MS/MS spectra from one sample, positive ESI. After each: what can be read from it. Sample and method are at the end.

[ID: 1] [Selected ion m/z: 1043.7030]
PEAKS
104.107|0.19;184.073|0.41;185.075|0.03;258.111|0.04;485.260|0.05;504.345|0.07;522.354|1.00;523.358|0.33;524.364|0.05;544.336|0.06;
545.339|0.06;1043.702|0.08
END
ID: The ion is C52H105N2O14P2+. Some main peaks are unassigned, so the spectrum may be mixed. Elutes at 229 s.

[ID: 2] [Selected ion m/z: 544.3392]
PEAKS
86.063|0.04;88.025|0.04;91.047|0.04;104.106|0.11 C5H14NO+;110.073|0.04;124.998|0.06;142.939|0.05;144.087|0.08;146.979|0.08;147.115|0.07;
149.121|0.04;157.109|0.04;161.091|0.04;174.094|0.04;174.123|0.04;184.073|1.00 C5H15NO4P+;185.076|0.14;228.164|0.04;235.009|0.05;253.192|0.06 C12H30O3P+;
255.208|0.06;261.143|0.04;261.217|0.04;264.112|0.04;277.209|0.04;279.232|0.04;313.173|0.04;319.187|0.05;323.063|0.04;337.272|0.05 C21H37O3+;
374.676|0.04;451.272|0.04;471.341|0.04;483.242|0.04;504.313|0.04;542.272|0.05
END
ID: C28H51NO7P+; most likely C28H50NO7P as [M+H]+. No structure assigned. Elutes at 203 s.

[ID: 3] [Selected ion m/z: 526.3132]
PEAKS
88.038|0.07 C3H6NO2+;95.086|0.04;98.983|0.12;106.049|0.05 C3H8NO3+;109.101|0.04;124.998|0.04;155.010|0.17 C3H8O5P+;173.020|0.11 C3H10O6P+;184.073|1.00 C5H15NO4P+;185.076|0.08;
267.267|0.05 C18H35O+;341.303|0.91 C21H41O3+;342.307|0.25;343.311|0.03;354.300|0.14 C21H40NO3+;355.301|0.04;421.271|0.04
END
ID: A weak lead: LPS 18:0, C24H48NO9P, [M+H]+. Elutes at 248 s.

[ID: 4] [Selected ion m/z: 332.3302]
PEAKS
91.053|0.71 C7H7+;149.101|0.04;240.268|1.00 C16H34N+ (loss of C7H8);241.271|0.16;332.330|0.48 precursor
END
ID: The ion is C23H42N+. This scan alone may not settle the call. Elutes at 254 s.

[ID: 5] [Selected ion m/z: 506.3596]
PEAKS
86.096|0.10 C5H12N+;104.106|0.38 C5H14NO+;125.000|0.21 C2H6O4P+;166.061|0.04;181.027|0.19;184.073|1.00 C5H15NO4P+;240.098|0.18 C8H19NO5P+;327.289|0.03;506.359|0.20 precursor
END
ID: A weak lead: LPC O-18:2, C26H52NO6P, [M+H]+. Elutes at 241 s.

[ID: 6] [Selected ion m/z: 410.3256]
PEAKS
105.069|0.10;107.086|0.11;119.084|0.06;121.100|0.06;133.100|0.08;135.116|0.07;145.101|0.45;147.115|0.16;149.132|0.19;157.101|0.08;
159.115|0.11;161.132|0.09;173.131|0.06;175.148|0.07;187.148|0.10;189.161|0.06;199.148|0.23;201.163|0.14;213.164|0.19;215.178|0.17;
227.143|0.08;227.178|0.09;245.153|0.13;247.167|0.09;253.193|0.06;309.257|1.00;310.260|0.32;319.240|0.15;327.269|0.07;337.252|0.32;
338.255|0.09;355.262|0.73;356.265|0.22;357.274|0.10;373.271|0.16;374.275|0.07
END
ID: Tentatively Deoxycholic acid, CC(CCC(=O)O)C1CCC2C3CCC4CC(O)CCC4(C)C3CC(O)C12C or a related isomer (C24H40O4, [M+NH4]+). Elutes at 178 s.

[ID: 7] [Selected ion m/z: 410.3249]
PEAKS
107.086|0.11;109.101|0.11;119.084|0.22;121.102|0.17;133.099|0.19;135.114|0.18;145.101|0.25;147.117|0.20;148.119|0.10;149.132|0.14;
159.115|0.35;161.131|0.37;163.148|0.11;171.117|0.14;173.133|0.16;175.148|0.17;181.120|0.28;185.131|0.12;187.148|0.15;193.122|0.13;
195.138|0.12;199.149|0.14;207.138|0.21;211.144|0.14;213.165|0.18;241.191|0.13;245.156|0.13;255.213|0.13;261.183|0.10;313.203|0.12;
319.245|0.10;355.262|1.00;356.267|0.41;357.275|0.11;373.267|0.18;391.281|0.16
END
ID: Tentative composition C24H44NO4+. Some main peaks are unassigned, so the spectrum may be mixed. Elutes at 182 s.

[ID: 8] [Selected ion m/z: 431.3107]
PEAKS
49.981|0.08;83.085|0.08 C6H11+;84.045|0.07 C4H6NO+;88.037|0.11;93.071|0.09;97.099|0.07;100.038|0.08;106.049|0.78 C3H8NO3+;107.083|0.11;109.100|0.14 C8H13+;
111.077|0.10;116.032|0.16;117.067|0.12;133.095|0.12;135.116|0.13 C10H15+;137.094|0.09;137.135|0.12;139.111|0.12 C9H15O+;142.987|0.09;143.046|0.10;
145.060|1.00 C5H9N2O3+;146.064|0.10;163.072|0.14;165.091|0.66 C10H13O2+;166.092|0.17;177.158|0.10;184.073|0.09;205.120|0.08;224.199|0.08;233.229|0.17;
251.238|0.13;252.276|0.10;280.262|0.38 C18H34NO+;298.264|0.08;327.279|0.08;395.288|0.10 C22H39N2O4+ (loss of 2 H2O)
END
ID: Tentative composition C22H43N2O6+. Elutes at 222 s.

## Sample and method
Species: Mus musculus
Acquired on: impact
Run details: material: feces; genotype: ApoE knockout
Dataset: ApoE-Knockout Mice Hypoxia Antibiotics
Repository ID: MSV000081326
